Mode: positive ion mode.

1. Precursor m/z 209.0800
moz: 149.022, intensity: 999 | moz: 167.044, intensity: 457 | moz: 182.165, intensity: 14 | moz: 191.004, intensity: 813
Best ion formula, uncertain: C11H13O4+. Some main peaks are unassigned, so the spectrum may be mixed. tR 241 s.

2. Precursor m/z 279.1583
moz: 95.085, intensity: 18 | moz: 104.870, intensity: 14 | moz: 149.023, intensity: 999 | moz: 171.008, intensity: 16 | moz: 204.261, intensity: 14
Ion C16H23O4+, likely [M+H]+ of C16H22O4; structure open. Likely class: Benzene and substituted derivatives. tR 241 s.
Candidates for C16H22O4 [M+H]+, with the chance of each: 0.30 Dibutyl phthalate, CCCCOC(=O)c1ccccc1C(=O)OCCCC; 0.05 Octyl hydrogen phthalate, CCCCCCCCOC(=O)c1ccccc1C(=O)O; 0.05 Diisobutyl phthalate, CC(C)COC(=O)c1ccccc1C(=O)OCC(C)C; 0.60 not listed
Fragment ions: 149.023 C8H5O3+ (C8H18O lost)

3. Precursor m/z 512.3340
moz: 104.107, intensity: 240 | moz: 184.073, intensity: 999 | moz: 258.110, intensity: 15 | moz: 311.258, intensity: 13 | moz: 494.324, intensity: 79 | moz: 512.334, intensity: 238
A weak lead: LPC 16:0;O, C24H50NO8P, [M+H]+. tR 206 s.
Fragment ions: 104.107 C5H14NO+; 184.073 C5H15NO4P+; 494.324 C24H49NO7P+ (H2O lost); 512.334 precursor

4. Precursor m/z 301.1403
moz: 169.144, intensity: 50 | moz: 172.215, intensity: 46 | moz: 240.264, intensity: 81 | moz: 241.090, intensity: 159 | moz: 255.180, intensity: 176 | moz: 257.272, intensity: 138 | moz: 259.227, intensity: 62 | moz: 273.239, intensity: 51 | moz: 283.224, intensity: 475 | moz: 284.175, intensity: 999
The ion is C16H22NaO4+. This ion alone may not settle the call. tR 192 s.

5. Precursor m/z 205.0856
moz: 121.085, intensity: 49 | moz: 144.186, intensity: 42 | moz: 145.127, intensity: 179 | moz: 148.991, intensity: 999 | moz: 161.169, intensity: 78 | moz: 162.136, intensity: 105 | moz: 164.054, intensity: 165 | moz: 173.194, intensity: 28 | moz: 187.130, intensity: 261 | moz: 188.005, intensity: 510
Best ion formula, uncertain: C12H13O3+. A better scan would help confirm this. Some main peaks are unassigned, so the spectrum may be mixed. tR 179 s.

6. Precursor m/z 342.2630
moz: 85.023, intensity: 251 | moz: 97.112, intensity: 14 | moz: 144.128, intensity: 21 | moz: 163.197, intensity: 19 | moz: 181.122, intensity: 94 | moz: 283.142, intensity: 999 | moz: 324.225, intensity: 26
Best ion formula, uncertain: C19H36NO4+. A better scan would help confirm this. Some main peaks are unassigned, so the spectrum may be mixed. tR 238 s.

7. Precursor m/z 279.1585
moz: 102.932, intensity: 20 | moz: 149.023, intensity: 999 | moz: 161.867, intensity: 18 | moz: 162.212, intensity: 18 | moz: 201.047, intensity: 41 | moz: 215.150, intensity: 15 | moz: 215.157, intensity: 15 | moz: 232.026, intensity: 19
Ion C16H23O4+, likely [M+H]+ of C16H22O4; structure open. Likely class: Benzene and substituted derivatives. tR 214 s.
Candidates for C16H22O4 [M+H]+, with the chance of each: 0.29 Dibutyl phthalate, CCCCOC(=O)c1ccccc1C(=O)OCCCC; 0.07 Diisobutyl phthalate, CC(C)COC(=O)c1ccccc1C(=O)OCC(C)C; 0.05 Octyl hydrogen phthalate, CCCCCCCCOC(=O)c1ccccc1C(=O)O; 0.59 not listed
Fragment ions: 149.023 C8H5O3+ (C8H18O lost)

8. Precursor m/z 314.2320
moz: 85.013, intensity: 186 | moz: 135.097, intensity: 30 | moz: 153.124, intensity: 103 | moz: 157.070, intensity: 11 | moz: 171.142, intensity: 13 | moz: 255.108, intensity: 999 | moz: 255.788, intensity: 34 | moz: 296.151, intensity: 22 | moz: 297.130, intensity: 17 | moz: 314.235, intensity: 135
Best ion formula, uncertain: C17H32NO4+. A better scan would help confirm this. Some main peaks are unassigned, so the spectrum may be mixed. tR 181 s.

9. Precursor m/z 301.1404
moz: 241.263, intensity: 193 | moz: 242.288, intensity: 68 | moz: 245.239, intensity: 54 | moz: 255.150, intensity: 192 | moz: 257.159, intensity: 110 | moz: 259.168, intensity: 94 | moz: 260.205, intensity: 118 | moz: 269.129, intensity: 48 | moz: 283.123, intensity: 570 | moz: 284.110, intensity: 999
Best ion formula, uncertain: C16H22NaO4+. A better scan would help confirm this. tR 177 s.

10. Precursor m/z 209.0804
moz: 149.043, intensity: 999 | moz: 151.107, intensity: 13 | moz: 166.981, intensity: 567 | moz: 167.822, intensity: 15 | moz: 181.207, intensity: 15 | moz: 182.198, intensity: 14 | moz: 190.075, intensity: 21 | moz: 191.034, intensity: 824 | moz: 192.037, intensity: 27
Probably not a sample metabolite as such: calcium adduct ion, CaC5H17N2O4+. A better scan would help confirm this. tR 227 s.

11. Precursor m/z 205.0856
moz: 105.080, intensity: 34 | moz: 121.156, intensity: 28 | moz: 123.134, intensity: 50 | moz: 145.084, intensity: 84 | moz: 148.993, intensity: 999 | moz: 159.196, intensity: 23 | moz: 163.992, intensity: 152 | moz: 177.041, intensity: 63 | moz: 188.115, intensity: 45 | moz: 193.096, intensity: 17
Best ion formula, uncertain: C12H13O3+. A better scan would help confirm this. Some main peaks are unassigned, so the spectrum may be mixed. tR 197 s.

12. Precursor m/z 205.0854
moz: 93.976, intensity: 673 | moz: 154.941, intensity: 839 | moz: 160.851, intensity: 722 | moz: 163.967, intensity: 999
Best ion formula, uncertain: C12H13O3+. A better scan would help confirm this. tR 253 s.

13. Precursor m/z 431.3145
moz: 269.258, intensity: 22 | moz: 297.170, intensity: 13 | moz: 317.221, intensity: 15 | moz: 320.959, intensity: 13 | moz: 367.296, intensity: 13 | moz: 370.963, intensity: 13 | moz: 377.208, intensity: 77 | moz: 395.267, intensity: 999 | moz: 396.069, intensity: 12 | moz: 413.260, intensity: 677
The ion is C27H43O4+. A better scan would help confirm this. Some main peaks are unassigned, so the spectrum may be mixed. tR 236 s.

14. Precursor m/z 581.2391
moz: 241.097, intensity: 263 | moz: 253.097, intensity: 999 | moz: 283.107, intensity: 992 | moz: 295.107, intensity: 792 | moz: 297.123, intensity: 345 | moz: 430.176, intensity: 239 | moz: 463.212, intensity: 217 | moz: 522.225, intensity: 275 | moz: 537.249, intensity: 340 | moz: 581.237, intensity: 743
Ion C33H33N4O6+, likely [M+H]+ of C33H32N4O6; structure open. Likely class: Tetrapyrroles and derivatives. tR 182 s.
Candidates for C33H32N4O6 [M+H]+, with the chance of each: 0.07 C#CC1=C(C)C(=O)NC1=Cc1[nH]c(C=C2N=C(C=C3NC(=O)C(C=C)=C3C)C(C)=C2CCC(=O)O)c(CCC(=O)O)c1C (in silico); 0.03 C=CC1=C(C)C(=Cc2[nH]c(C=C3NC(=O)C(C=CC(=O)O)=C3C)c(C)c2C=C)N=C1C=C1NC(=O)C(CCC(=O)O)=C1C (in silico); 0.90 not listed
Fragment ions: 241.097 C14H13N2O2+; 253.097 C15H13N2O2+; 283.107 C16H15N2O3+; 295.107 C17H15N2O3+; 297.123 C17H17N2O3+; 430.176 C25H24N3O4+ (C8H9NO2 lost); 537.249 C32H33N4O4+ (CO2 lost); 581.237 precursor

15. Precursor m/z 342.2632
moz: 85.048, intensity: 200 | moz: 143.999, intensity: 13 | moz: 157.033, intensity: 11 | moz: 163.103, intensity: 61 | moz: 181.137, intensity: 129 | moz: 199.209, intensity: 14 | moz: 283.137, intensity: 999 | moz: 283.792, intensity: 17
Best ion formula, uncertain: C19H36NO4+. A better scan would help confirm this. Some main peaks are unassigned, so the spectrum may be mixed. tR 230 s.

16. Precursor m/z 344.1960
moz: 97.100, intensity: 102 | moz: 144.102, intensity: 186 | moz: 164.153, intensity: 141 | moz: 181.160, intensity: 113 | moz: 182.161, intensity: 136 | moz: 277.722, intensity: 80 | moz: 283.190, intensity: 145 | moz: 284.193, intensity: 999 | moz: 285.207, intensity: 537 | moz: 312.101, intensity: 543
Low-mass fragments fit 144.102 C7H14NO2+. tR 230 s.

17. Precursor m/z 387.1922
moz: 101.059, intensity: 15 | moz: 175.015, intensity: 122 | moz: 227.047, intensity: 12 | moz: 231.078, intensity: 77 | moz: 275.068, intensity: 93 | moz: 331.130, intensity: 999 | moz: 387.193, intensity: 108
Mass differences fit C4H8 to 331.130. Candidate ion formulas, none certain: C19H32O6P+ (score 0.34, explains 100%). tR 270 s.

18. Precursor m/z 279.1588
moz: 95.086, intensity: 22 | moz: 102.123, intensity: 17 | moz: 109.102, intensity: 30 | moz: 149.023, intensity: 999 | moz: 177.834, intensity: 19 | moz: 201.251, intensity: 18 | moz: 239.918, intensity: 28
Ion C16H23O4+, likely [M+H]+ of C16H22O4; structure open. Likely class: Benzene and substituted derivatives. tR 173 s.
Candidates for C16H22O4 [M+H]+, with the chance of each: 0.30 Dibutyl phthalate, CCCCOC(=O)c1ccccc1C(=O)OCCCC; 0.08 Diisobutyl phthalate, CC(C)COC(=O)c1ccccc1C(=O)OCC(C)C; 0.05 MEHP, CCCCC(CC)COC(=O)c1ccccc1C(=O)O; 0.05 Octyl hydrogen phthalate, CCCCCCCCOC(=O)c1ccccc1C(=O)O; 0.52 not listed
Fragment ions: 149.023 C8H5O3+ (C8H18O lost)

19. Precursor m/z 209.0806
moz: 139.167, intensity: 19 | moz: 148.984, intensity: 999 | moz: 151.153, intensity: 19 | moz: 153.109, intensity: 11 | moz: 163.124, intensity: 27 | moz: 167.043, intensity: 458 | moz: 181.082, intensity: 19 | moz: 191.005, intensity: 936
Best ion formula, uncertain: C11H13O4+. A better scan would help confirm this. Some main peaks are unassigned, so the spectrum may be mixed. tR 209 s.

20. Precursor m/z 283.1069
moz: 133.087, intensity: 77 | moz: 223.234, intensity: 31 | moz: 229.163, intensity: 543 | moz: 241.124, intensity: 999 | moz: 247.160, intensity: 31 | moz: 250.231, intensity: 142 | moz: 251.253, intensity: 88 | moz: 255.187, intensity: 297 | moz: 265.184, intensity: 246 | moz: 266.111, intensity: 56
Best ion formula, uncertain: C16H15N2O3+. A better scan would help confirm this. Some main peaks are unassigned, so the spectrum may be mixed. tR 185 s.

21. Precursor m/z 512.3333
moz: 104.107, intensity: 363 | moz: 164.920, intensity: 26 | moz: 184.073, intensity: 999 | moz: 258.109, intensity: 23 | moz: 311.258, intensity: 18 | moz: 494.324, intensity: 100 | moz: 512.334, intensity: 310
A weak lead: LPC 16:0;O, C24H50NO8P, [M+H]+. tR 225 s.
Fragment ions: 104.107 C5H14NO+; 184.073 C5H15NO4P+; 494.324 C24H49NO7P+ (H2O lost); 512.334 precursor

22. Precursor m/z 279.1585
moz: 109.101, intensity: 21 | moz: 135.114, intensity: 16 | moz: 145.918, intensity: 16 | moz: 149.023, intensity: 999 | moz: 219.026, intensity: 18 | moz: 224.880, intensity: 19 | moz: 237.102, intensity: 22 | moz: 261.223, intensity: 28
Tentatively Dibutyl phthalate, CCCCOC(=O)c1ccccc1C(=O)OCCCC or a related isomer (C16H22O4, [M+H]+). Likely class: Benzene and substituted derivatives. tR 232 s.
Candidates for C16H22O4 [M+H]+, with the chance of each: 0.51 Dibutyl phthalate, CCCCOC(=O)c1ccccc1C(=O)OCCCC; 0.07 Diisobutyl phthalate, CC(C)COC(=O)c1ccccc1C(=O)OCC(C)C; 0.05 MEHP, CCCCC(CC)COC(=O)c1ccccc1C(=O)O; 0.37 not listed
Fragment ions: 149.023 C8H5O3+ (C8H18O lost)

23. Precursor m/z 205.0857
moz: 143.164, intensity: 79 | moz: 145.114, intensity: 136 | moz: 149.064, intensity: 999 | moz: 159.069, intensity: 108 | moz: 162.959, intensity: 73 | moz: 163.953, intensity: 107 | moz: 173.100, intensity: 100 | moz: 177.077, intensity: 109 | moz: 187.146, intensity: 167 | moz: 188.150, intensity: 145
Best ion formula, uncertain: C12H13O3+. A better scan would help confirm this. Some main peaks are unassigned, so the spectrum may be mixed. tR 187 s.

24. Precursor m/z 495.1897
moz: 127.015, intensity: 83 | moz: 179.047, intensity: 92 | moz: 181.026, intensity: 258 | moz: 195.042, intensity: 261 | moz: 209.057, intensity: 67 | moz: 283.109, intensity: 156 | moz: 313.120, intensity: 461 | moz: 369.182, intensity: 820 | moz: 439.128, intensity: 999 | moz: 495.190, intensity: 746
Mass differences fit C4H8 to 439.128. Candidate ion formulas, none certain: C21H37O9P2+ (score 0.77, explains 100%). If right, neutral C21H36O9P2, [M+H]+. If C21H37O9P2+: peaks explained: 439.128 C17H29O9P2+, 369.182 C19H30O5P+, 313.120 C15H22O5P+, 283.109 C14H20O4P+, 209.057 C7H14O5P+, 195.042 C6H12O5P+, 181.026 C5H10O5P+, 179.047 C6H12O4P+, 127.015 C2H8O4P+. tR 256 s.

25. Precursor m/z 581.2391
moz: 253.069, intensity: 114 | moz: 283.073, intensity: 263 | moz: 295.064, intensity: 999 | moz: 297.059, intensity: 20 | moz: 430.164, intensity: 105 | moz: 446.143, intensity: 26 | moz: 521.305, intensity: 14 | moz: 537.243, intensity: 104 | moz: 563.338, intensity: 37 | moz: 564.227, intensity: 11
Best ion formula, uncertain: C33H33N4O6+. A better scan would help confirm this. tR 183 s.

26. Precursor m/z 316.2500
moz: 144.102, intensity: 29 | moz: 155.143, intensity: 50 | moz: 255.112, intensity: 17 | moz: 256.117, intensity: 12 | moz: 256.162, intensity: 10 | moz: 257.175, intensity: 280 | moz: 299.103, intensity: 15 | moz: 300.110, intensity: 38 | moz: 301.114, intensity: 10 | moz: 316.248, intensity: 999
Low-mass fragments fit 155.143 C10H19O+, 144.102 C7H14NO2+. tR 193 s.

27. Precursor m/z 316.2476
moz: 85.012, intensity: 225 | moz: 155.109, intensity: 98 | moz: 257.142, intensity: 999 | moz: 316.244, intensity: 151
The ion is C17H34NO4+. A better scan would help confirm this. Some main peaks are unassigned, so the spectrum may be mixed. tR 201 s.

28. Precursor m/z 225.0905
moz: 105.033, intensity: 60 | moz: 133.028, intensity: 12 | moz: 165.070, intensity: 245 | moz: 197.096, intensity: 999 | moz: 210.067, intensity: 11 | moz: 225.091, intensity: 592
Tentatively methyl 2-hydroxy-2,2-diphenylacetate, COC(=O)C(O)(c1ccccc1)c1ccccc1 (C15H14O3, [M+H-H2O]+). tR 252 s.
Candidates for C15H14O3 [M+H-H2O]+, with the chance of each: 0.69 methyl 2-hydroxy-2,2-diphenylacetate, COC(=O)C(O)(c1ccccc1)c1ccccc1; 0.31 not listed
Fragment ions: 105.033 C7H5O+ (C8H8O lost); 165.070 C13H9+ (C2H4O2 lost); 197.096 C14H13O+ (CO lost); 225.091 precursor

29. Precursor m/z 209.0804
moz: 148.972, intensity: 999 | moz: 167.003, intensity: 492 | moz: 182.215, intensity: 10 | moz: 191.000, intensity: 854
Best ion formula, uncertain: C11H13O4+. A better scan would help confirm this. Some main peaks are unassigned, so the spectrum may be mixed. tR 250 s.

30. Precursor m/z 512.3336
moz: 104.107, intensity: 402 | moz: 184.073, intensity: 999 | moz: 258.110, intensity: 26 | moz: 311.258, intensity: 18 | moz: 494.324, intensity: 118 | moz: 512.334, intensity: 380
A weak lead: LPC 16:0;O, C24H50NO8P, [M+H]+. tR 215 s.
Fragment ions: 104.107 C5H14NO+; 184.073 C5H15NO4P+; 494.324 C24H49NO7P+ (H2O lost); 512.334 precursor

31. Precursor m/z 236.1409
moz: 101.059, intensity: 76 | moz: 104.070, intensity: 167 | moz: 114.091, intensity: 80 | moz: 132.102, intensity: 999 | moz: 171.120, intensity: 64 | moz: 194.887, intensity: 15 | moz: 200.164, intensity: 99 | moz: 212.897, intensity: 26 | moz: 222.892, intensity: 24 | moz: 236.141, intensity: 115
Low-mass fragments fit 132.102 C6H14NO2+, 114.091 C6H12NO+, 104.070 C4H10NO2+, 101.059 C5H9O2+. tR 188 s.

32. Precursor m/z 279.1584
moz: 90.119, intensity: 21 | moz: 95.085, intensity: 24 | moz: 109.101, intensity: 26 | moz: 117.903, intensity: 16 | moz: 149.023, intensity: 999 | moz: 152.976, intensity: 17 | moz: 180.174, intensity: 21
Tentatively Dibutyl phthalate, CCCCOC(=O)c1ccccc1C(=O)OCCCC or a related isomer (C16H22O4, [M+H]+). Likely class: Benzene and substituted derivatives. tR 251 s.
Candidates for C16H22O4 [M+H]+, with the chance of each: 0.52 Dibutyl phthalate, CCCCOC(=O)c1ccccc1C(=O)OCCCC; 0.07 Diisobutyl phthalate, CC(C)COC(=O)c1ccccc1C(=O)OCC(C)C; 0.05 MEHP, CCCCC(CC)COC(=O)c1ccccc1C(=O)O; 0.36 not listed
Fragment ions: 149.023 C8H5O3+ (C8H18O lost)

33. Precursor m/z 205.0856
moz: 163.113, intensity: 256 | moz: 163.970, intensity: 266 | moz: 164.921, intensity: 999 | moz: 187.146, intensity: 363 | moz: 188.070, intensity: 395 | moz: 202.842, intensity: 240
Best ion formula, uncertain: C12H13O3+. A better scan would help confirm this. tR 196 s.

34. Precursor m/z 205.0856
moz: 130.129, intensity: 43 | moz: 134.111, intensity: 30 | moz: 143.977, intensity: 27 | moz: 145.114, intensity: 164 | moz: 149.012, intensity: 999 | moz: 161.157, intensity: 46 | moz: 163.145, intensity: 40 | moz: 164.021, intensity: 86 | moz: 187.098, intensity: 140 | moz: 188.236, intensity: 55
Best ion formula, uncertain: C12H13O3+. A better scan would help confirm this. Some main peaks are unassigned, so the spectrum may be mixed. tR 206 s.

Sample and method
Sample origin: Homo sapiens
Acquired on: LTQ Velos ETD
Run details: method: LC-MS/MS lipidomics, positive mode; clinical group: undiagnosed disease network participant (proband or relative); material: blood plasma
Data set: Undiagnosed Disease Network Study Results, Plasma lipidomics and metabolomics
